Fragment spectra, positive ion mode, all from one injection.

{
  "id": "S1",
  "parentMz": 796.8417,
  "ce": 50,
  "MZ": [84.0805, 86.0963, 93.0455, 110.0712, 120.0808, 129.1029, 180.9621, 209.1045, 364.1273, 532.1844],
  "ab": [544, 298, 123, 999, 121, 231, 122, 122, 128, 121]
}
Low-mass fragments fit 120.0808 C8H10N+, 110.0712 C5H8N3+, 86.0963 C5H12N+, 84.0805 C5H10N+. Often a marker: 110.0712 (histidine immonium), 86.0963 (leucine or isoleucine immonium), 84.0805 (lysine or pipecolate immonium); isomers are possible. The spectrum may be mixed. Eluted at 751 s.

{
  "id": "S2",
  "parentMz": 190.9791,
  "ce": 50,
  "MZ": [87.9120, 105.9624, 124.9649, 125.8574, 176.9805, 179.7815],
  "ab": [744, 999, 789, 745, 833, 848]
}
Likely inorganic or metal-containing ion. The spectrum may be mixed. Eluted at 767 s.

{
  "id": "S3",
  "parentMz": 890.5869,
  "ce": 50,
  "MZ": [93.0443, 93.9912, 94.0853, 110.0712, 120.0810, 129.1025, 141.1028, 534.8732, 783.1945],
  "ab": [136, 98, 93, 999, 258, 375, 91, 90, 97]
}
Low-mass fragments fit 129.1025 C6H13N2O+, 120.0810 C8H10N+, 110.0712 C5H8N3+, 93.0443 C5H5N2+. Often a marker: 120.0810 (phenylalanine immonium), 110.0712 (histidine immonium); isomers are possible. The spectrum may be mixed. Eluted at 784 s.

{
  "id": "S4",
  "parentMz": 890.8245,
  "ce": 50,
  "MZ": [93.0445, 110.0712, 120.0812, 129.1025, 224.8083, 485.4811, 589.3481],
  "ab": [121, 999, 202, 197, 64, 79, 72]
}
Low-mass fragments fit 129.1025 C6H13N2O+, 110.0712 C5H8N3+, 93.0445 C5H5N2+. Often a marker: 110.0712 (histidine immonium); isomers are possible. Eluted at 786 s.

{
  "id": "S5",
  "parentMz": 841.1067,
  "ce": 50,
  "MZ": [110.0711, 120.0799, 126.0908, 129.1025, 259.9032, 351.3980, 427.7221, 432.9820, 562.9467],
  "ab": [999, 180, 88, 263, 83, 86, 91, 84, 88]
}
Low-mass fragments fit 129.1025 C6H13N2O+, 126.0908 C7H12NO+, 110.0711 C5H8N3+. Often a marker: 110.0711 (histidine immonium); isomers are possible. The spectrum may be mixed. Eluted at 787 s.

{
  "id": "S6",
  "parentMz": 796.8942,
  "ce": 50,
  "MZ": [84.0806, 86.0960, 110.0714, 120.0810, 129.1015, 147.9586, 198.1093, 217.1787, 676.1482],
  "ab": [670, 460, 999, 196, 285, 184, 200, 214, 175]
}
Low-mass fragments fit 120.0810 C8H10N+, 110.0714 C5H8N3+, 86.0960 C5H12N+, 84.0806 C5H10N+. Often a marker: 120.0810 (phenylalanine immonium), 110.0714 (histidine immonium), 86.0960 (leucine or isoleucine immonium); isomers are possible. The spectrum may be mixed. Eluted at 788 s.

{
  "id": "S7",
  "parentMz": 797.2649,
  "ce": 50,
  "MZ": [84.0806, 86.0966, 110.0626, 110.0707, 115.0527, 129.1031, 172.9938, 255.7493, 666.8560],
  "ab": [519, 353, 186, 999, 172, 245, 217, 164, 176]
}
Low-mass fragments fit 110.0707 C5H8N3+, 86.0966 C5H12N+, 84.0806 C5H10N+. Often a marker: 110.0707 (histidine immonium), 86.0966 (leucine or isoleucine immonium), 84.0806 (lysine or pipecolate immonium); isomers are possible. Eluted at 794 s.

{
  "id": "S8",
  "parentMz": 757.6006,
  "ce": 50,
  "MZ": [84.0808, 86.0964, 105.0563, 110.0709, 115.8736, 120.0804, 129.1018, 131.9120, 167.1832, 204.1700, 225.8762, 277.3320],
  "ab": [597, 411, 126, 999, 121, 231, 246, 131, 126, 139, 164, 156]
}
Low-mass fragments fit 129.1018 C6H13N2O+, 120.0804 C8H10N+, 110.0709 C5H8N3+, 86.0964 C5H12N+, 84.0808 C5H10N+. Often a marker: 120.0804 (phenylalanine immonium), 110.0709 (histidine immonium), 86.0964 (leucine or isoleucine immonium); isomers are possible. The spectrum may be mixed. Eluted at 809 s.

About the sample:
Mass spectrometer: Thermo Orbitrap Exploris 240
Run type: pooled QC
Run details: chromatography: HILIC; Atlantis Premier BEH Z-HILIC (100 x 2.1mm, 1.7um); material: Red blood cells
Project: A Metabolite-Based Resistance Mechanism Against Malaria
